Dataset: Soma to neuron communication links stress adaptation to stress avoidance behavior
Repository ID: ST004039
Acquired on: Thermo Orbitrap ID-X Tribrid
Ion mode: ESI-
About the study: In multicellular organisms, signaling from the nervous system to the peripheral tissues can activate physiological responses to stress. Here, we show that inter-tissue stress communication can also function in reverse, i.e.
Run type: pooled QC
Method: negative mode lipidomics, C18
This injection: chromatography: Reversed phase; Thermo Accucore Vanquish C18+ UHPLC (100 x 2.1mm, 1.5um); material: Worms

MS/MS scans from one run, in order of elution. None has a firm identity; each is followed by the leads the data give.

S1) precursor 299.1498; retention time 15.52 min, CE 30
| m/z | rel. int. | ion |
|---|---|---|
| 59.0138 | 100 | C2H3O2- |
| 87.0089 | 78 | C3H3O3- |
| 299.1490 | 77 | precursor |
| 217.0038 | 45 |  |
| 113.0612 | 41 | C6H9O2- |
| 67.0010 | 40 |  |
| 83.9502 | 37 |  |
| 247.8060 | 35 |  |
| 139.9240 | 30 |  |
Assignment: Composition C15H23O6-; not identified further. A better scan would help confirm this. Estimated probability 0.96. The spectrum may be mixed.

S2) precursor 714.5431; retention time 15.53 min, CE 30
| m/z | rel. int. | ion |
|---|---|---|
| 281.2480 | 100 | C18H33O2- |
| 282.2519 | 79 |  |
| 140.0118 | 45 | C2H7NO4P- |
| 269.2494 | 22 | C17H33O2- |
| 78.9592 | 14 | O3P- |
| 270.2508 | 11 |  |
| 267.2336 | 8 | C17H31O2- |
| 433.2923 | 7 |  |
| 450.2999 | 7 | C22H45NO6P- |
| 489.2766 | 6 |  |
| 281.2838 | 6 |  |
| 91.0953 | 5 |  |
| 178.7845 | 5 |  |
| 288.9234 | 5 |  |
Assignment: C40H77NO7P-; most likely C40H78NO7P as [M-H]-. No structure assigned. Likely class: Glycerophospholipids. Estimated probability 0.95.

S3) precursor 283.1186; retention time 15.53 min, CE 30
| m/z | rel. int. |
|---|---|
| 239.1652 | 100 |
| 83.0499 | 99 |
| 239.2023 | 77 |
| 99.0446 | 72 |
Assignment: Ion formula probably C14H19O6-. A better scan would help confirm this. The spectrum may be mixed.
